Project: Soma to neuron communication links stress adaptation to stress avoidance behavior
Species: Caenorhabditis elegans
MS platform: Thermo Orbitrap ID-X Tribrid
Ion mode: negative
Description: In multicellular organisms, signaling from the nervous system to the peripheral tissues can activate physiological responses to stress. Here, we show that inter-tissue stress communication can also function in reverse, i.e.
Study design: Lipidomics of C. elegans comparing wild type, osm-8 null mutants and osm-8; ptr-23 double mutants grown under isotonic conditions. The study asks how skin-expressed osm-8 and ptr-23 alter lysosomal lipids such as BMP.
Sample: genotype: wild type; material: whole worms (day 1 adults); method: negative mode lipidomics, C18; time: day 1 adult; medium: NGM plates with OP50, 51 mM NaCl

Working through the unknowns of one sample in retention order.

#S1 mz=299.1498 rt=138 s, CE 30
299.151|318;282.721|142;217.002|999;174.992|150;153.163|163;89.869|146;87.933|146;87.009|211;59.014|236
Ion formula probably C15H23O6-. Another ion of the same compound would help confirm this. The spectrum may be mixed.

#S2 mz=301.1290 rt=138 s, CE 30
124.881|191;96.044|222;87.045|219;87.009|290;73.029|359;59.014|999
Ion formula probably C14H21O7-. (p = 0.62) The spectrum may be mixed.
Annotated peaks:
59.014 C2H3O2-
73.029 C3H5O2-
87.009 C3H3O3-
87.045 C4H7O2-

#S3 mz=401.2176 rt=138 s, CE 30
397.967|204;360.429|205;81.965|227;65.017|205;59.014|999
Ion formula probably C20H33O8-. (p = 0.68) The spectrum may be mixed.
Annotated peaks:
59.014 C2H3O2-

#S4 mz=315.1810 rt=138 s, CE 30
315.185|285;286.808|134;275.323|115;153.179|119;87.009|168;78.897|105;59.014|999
Ion formula probably C16H27O6-. (p = 0.76) The spectrum may be mixed.
Annotated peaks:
59.014 C2H3O2-
87.009 C3H3O3-
315.185 C16H27O6- precursor

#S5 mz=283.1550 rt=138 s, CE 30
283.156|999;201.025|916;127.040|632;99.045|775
Ion formula C15H23O5-; adduct and structure open. A better scan would help confirm this. (p = 0.94) The spectrum may be mixed.
Annotated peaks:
99.045 C5H7O2-
127.040 C6H7O3-
283.156 C15H23O5- precursor

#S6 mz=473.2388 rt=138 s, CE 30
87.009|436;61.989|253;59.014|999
Ion formula probably C23H37O10-. Another ion of the same compound would help confirm this. (p = 0.55) The spectrum may be mixed.
Annotated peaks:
59.014 C2H3O2-
87.009 C3H3O3-

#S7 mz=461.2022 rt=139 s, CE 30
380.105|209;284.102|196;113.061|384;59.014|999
Ion formula probably C21H33O11-. (p = 0.64) The spectrum may be mixed.
Annotated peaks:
59.014 C2H3O2-
113.061 C6H9O2-

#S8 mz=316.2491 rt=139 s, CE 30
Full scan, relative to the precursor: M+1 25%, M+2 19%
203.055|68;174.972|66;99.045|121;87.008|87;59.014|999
Ion formula C17H34NO4-; adduct and structure open. A better scan would help confirm this. (p = 0.98).
Annotated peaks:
59.014 C2H3O2-
87.008 C3H3O3-
99.045 C5H7O2-

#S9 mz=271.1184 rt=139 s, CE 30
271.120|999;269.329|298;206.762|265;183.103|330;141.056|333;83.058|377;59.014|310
Ion formula C13H19O6-; adduct and structure open. A better scan would help confirm this. (p = 0.93) The spectrum may be mixed.
Annotated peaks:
59.014 C2H3O2-
141.056 C7H9O3-
183.103 C10H15O3-
271.120 C13H19O6- precursor

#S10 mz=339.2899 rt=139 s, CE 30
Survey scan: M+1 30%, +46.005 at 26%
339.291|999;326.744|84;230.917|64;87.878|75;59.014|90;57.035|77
Ion formula C21H39O3-; adduct and structure open.

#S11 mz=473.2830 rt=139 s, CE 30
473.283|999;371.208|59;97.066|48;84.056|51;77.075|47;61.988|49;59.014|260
No formula scored well. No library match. The spectrum may be mixed.

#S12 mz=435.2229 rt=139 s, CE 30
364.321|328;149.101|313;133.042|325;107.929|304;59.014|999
Ion formula C20H35O10-; adduct and structure open. A better scan would help confirm this. The spectrum may be mixed.

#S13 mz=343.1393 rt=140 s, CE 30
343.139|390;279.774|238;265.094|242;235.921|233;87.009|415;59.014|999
Ion formula probably C16H23O8-. (p = 0.87) The spectrum may be mixed.
Annotated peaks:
59.014 C2H3O2-
87.009 C3H3O3-
343.139 C16H23O8- precursor

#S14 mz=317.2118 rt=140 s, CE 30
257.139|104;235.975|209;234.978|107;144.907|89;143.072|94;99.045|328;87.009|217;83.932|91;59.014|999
Ion formula probably C20H29O3-. (p = 0.85) The spectrum may be mixed.
Annotated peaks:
59.014 C2H3O2-
87.009 C3H3O3-
99.045 C5H7O2-
143.072 C7H11O3-

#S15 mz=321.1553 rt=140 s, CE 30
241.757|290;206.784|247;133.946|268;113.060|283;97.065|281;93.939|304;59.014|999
Ion formula probably C14H25O8-. A better scan would help confirm this. (p = 0.83) The spectrum may be mixed.
Annotated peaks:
59.014 C2H3O2-
97.065 C6H9O-
113.060 C6H9O2-

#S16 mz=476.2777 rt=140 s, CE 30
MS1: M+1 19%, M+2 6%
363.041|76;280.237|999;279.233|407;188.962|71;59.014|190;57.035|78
Ion formula probably C23H43NO7P-.

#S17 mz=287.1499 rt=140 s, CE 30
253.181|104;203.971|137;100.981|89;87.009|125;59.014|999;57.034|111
Ion formula C14H23O6-; adduct and structure open. A better scan would help confirm this. (p = 0.97) The spectrum may be mixed.
Annotated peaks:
57.034 C3H5O-
59.014 C2H3O2-
87.009 C3H3O3-

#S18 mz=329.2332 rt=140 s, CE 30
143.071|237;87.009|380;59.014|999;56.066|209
Ion formula C18H33O5-; adduct and structure open. A better scan would help confirm this. (p = 0.97) The spectrum may be mixed.
Annotated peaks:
59.014 C2H3O2-
87.009 C3H3O3-
143.071 C7H11O3-

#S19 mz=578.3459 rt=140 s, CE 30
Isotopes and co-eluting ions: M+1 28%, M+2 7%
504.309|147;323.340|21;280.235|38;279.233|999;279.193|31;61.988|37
Probably LPC 18:2, C26H50NO7P, as [M+CH3COO]-. (p = 0.84).
Annotated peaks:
279.233 C18H31O2-
504.309 C25H47NO7P-

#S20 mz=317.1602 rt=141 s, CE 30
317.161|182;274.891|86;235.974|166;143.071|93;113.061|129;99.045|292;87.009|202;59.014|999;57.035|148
Ion formula probably C15H25O7-. (p = 0.84) The spectrum may be mixed.
Annotated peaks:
57.035 C3H5O-
59.014 C2H3O2-
87.009 C3H3O3-
99.045 C5H7O2-
113.061 C6H9O2-
143.071 C7H11O3-
317.161 C15H25O7- precursor

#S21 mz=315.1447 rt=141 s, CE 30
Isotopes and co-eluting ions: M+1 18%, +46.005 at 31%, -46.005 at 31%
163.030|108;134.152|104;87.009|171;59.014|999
Ion formula C15H23O7-; adduct and structure open. A better scan would help confirm this. (p = 0.95).
Annotated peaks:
59.014 C2H3O2-
87.009 C3H3O3-

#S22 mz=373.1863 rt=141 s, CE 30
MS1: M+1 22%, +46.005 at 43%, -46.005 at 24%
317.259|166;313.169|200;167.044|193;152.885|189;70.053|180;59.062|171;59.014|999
Ion formula probably C18H29O8-.

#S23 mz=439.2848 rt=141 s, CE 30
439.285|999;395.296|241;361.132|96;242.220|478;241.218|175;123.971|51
Ion formula probably C28H39O4-. The spectrum may be mixed.

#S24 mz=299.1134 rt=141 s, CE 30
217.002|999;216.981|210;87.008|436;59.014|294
Ion formula probably C14H19O7-. Another ion of the same compound would help confirm this. The spectrum may be mixed.

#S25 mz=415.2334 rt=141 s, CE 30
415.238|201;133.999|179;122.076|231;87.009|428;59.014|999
Ion formula probably C21H35O8-. (p = 0.64) The spectrum may be mixed.
Annotated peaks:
59.014 C2H3O2-
87.009 C3H3O3-
415.238 C21H35O8- precursor
